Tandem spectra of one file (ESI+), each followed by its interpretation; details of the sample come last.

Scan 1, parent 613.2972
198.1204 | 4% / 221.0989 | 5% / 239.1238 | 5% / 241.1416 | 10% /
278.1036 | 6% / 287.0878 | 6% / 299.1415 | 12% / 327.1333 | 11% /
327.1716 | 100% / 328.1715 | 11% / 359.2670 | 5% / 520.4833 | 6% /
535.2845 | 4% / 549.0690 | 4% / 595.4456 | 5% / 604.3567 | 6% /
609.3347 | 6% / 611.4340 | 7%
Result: Ion formula probably C35H41N4O6+. This scan alone may not settle the call. Elutes at 388 s.
Peaks:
- m/z 239.1238 C8H19N2O6+
- m/z 278.1036 C14H16NO5+
- m/z 327.1333 C18H19N2O4+
- m/z 327.1716 C19H23N2O3+
- m/z 328.1715 C23H22NO+
Chance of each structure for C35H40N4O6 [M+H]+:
- C=CC1=C(C)C(=C(C)c2[nH]c(C(C)c3[nH]c(C=C4NC(=O)C(C)=C4C=C)c(C)c3CCC(=O)O)c(CCC(=O)O)c2C)NC1=O (11%)
- none of these (89%)

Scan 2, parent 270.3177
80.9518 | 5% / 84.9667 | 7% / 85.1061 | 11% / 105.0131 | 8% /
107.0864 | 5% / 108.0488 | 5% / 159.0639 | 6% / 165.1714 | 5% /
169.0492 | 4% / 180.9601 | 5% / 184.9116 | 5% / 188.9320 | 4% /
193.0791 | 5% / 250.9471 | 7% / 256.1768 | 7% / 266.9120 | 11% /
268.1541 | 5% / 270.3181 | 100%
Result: Ion formula probably C18H40N+. This scan alone may not settle the call. Elutes at 389 s.

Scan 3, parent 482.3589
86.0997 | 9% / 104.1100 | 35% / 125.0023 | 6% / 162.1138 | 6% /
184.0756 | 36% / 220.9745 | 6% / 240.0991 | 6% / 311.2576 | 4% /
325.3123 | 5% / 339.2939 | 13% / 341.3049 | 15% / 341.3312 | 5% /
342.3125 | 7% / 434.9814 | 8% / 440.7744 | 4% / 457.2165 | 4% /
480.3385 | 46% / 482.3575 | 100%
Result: Composition C24H53NO6P+; not identified further. This scan alone may not settle the call. Elutes at 391 s.

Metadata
Sample origin: Homo sapiens
Instrument: impact
Extract: ethanol-water (9:1)
Method: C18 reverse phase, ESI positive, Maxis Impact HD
Material: feces
Time: day 2
Clinical group: healthy
Project: Malawi Legume Study
MassIVE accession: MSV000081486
